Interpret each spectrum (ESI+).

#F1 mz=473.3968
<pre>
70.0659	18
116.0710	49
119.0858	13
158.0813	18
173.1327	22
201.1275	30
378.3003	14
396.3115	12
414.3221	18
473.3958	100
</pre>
By mass alone: 119.0858 C9H11+, 116.0710 C5H10NO2+, 70.0659 C4H8N+. Possible markers: 70.0659 (proline immonium). RT = 32.1 min

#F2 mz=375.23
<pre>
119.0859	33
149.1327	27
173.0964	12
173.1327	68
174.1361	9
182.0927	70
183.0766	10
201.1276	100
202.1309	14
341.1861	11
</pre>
By mass alone: 149.1327 C11H17+, 119.0859 C9H11+. RT = 32.6 min

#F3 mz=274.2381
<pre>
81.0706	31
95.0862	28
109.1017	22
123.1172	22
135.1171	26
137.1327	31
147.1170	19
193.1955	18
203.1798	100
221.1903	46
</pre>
No annotation. RT = 32.2 min

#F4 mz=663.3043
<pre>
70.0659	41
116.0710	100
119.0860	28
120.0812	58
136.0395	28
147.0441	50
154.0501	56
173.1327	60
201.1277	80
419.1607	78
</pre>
By mass alone: 120.0812 C8H10N+, 119.0860 C9H11+, 116.0710 C5H10NO2+, 70.0659 C4H8N+. Possible markers: 120.0812 (phenylalanine immonium), 70.0659 (proline immonium). RT = 32.5 min

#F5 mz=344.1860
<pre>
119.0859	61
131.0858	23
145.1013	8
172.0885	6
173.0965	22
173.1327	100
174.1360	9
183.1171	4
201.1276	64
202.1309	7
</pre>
By mass alone: 145.1013 C11H13+, 131.0858 C10H11+, 119.0859 C9H11+. RT = 32.2 min

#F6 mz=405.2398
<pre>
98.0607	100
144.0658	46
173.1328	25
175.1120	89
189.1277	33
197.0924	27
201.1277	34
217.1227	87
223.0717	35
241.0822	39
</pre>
By mass alone: 144.0658 C6H10NO3+, 98.0607 C5H8NO+. RT = 32.7 min

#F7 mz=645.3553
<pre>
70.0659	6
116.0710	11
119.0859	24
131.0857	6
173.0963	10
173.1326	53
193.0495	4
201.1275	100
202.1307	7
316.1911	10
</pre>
By mass alone: 131.0857 C10H11+, 119.0859 C9H11+, 116.0710 C5H10NO2+, 70.0659 C4H8N+. RT = 32.5 min

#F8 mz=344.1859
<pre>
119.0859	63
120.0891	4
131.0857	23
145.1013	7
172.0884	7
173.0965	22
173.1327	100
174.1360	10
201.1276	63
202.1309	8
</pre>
By mass alone: 145.1013 C11H13+, 131.0857 C10H11+, 119.0859 C9H11+. RT = 32.6 min

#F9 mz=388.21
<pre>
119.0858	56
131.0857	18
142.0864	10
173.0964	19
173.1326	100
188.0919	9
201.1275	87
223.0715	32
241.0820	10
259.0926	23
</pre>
By mass alone: 131.0857 C10H11+, 119.0858 C9H11+. RT = 32.2 min

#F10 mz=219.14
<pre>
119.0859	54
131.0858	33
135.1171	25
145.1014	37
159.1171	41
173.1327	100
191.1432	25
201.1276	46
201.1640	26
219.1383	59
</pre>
By mass alone: 159.1171 C12H15+, 145.1014 C11H13+, 131.0858 C10H11+, 119.0859 C9H11+. RT = 32.6 min

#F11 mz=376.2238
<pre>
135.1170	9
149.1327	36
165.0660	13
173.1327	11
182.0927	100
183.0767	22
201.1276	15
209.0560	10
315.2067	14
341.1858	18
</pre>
By mass alone: 149.1327 C11H17+. RT = 32.3 min

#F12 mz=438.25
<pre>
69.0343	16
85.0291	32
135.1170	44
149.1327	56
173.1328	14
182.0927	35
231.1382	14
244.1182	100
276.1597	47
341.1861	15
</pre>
By mass alone: 149.1327 C11H17+, 85.0291 C4H5O2+, 69.0343 C4H5O+. RT = 32.6 min

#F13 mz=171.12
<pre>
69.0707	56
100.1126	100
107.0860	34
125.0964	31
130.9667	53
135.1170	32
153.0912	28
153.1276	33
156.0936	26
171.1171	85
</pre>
By mass alone: 69.0707 C5H9+. RT = 32.4 min

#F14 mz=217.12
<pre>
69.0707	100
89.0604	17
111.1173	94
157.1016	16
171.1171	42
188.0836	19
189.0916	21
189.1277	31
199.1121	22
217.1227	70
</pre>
By mass alone: 111.1173 C8H15+, 89.0604 C4H9O2+, 69.0707 C5H9+. Possible markers: 89.0604 (polyethylene glycol unit). RT = 32.6 min

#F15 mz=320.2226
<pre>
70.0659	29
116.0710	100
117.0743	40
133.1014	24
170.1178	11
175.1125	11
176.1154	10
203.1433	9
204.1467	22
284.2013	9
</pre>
By mass alone: 133.1014 C10H13+, 116.0710 C5H10NO2+, 70.0659 C4H8N+. Possible markers: 70.0659 (proline immonium). RT = 32.7 min

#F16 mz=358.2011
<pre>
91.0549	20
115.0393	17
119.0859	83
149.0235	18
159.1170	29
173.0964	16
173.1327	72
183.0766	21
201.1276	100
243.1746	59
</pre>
By mass alone: 159.1170 C12H15+, 119.0859 C9H11+, 115.0393 C5H7O3+, 91.0549 C7H7+. Possible markers: 91.0549 (benzyl or tropylium). RT = 32.3 min

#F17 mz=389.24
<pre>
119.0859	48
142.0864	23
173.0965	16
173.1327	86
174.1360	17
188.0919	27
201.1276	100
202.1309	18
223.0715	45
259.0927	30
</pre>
By mass alone: 119.0859 C9H11+. RT = 32.6 min

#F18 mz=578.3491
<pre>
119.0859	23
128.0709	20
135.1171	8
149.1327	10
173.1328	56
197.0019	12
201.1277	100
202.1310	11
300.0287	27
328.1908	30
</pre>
By mass alone: 149.1327 C11H17+, 119.0859 C9H11+. RT = 32.7 min

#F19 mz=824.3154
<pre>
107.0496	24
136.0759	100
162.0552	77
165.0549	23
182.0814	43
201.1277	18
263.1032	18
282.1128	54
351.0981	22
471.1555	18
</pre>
By mass alone: 107.0496 C7H7O+. RT = 32.1 min

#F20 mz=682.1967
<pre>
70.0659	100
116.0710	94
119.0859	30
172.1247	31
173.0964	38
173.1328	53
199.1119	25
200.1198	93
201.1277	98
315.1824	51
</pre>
By mass alone: 119.0859 C9H11+, 116.0710 C5H10NO2+, 70.0659 C4H8N+. Possible markers: 70.0659 (proline immonium). RT = 32.6 min

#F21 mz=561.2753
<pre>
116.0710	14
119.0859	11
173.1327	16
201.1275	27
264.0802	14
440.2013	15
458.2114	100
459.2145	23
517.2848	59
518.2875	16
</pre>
By mass alone: 119.0859 C9H11+, 116.0710 C5H10NO2+. RT = 32.2 min

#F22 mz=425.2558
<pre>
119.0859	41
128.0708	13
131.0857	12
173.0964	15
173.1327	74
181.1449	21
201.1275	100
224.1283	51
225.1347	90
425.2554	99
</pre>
By mass alone: 131.0857 C10H11+, 119.0859 C9H11+. RT = 32.3 min

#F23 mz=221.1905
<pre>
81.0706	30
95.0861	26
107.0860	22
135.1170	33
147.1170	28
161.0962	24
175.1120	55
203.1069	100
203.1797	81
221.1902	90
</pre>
By mass alone: 147.1170 C11H15+, 107.0860 C8H11+, 95.0861 C7H11+, 81.0706 C6H9+. RT = 32.2 min

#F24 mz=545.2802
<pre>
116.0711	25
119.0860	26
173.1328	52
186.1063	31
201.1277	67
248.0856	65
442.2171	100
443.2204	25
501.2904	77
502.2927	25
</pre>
By mass alone: 119.0860 C9H11+, 116.0711 C5H10NO2+. RT = 32.7 min

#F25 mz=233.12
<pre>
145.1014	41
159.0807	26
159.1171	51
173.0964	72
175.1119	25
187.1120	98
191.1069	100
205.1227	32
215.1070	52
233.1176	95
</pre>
No annotation. RT = 32.8 min

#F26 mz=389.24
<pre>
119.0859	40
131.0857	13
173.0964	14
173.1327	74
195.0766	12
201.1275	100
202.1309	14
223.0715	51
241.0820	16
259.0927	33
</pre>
By mass alone: 131.0857 C10H11+, 119.0859 C9H11+. RT = 32.2 min

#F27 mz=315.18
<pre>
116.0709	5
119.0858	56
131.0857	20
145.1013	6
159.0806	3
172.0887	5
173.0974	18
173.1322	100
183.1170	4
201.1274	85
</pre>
By mass alone: 119.0858 C9H11+. RT = 32.5 min

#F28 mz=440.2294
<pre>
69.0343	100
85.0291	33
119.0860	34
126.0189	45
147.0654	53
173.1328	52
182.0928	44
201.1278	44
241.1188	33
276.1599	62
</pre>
By mass alone: 126.0189 C5H4NO3+, 119.0860 C9H11+, 85.0291 C4H5O2+, 69.0343 C4H5O+. RT = 32.3 min

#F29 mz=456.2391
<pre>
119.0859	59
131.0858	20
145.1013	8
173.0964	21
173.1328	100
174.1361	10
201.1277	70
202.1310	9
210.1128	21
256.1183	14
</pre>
By mass alone: 145.1013 C11H13+, 131.0858 C10H11+, 119.0859 C9H11+. RT = 32.1 min

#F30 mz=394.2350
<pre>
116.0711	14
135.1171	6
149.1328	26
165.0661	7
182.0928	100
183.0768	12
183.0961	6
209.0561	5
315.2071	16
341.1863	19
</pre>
By mass alone: 149.1328 C11H17+, 116.0711 C5H10NO2+. RT = 32.4 min

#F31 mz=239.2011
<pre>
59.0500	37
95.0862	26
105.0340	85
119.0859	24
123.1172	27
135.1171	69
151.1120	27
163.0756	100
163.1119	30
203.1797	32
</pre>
By mass alone: 123.1172 C9H15+, 95.0862 C7H11+, 59.0500 C3H7O+. RT = 32.5 min

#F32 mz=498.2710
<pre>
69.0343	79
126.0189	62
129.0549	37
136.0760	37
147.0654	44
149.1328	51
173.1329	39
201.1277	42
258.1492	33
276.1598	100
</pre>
By mass alone: 149.1328 C11H17+, 126.0189 C5H4NO3+, 69.0343 C4H5O+. RT = 32.4 min

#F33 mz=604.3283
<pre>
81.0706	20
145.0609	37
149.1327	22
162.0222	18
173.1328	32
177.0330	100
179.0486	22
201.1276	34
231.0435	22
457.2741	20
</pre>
By mass alone: 149.1327 C11H17+, 145.0609 C5H9N2O3+, 81.0706 C6H9+. RT = 32.7 min

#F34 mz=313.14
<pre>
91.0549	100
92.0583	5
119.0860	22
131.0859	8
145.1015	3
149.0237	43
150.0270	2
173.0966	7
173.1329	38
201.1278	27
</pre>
By mass alone: 131.0859 C10H11+, 119.0860 C9H11+, 91.0549 C7H7+. Possible markers: 91.0549 (benzyl or tropylium). RT = 32.5 min

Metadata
Sample origin: Aspergillus aculeatus
Acquired on: Q Exactive
Project: FAC-MS A terreus
Keywords: FAC-MS
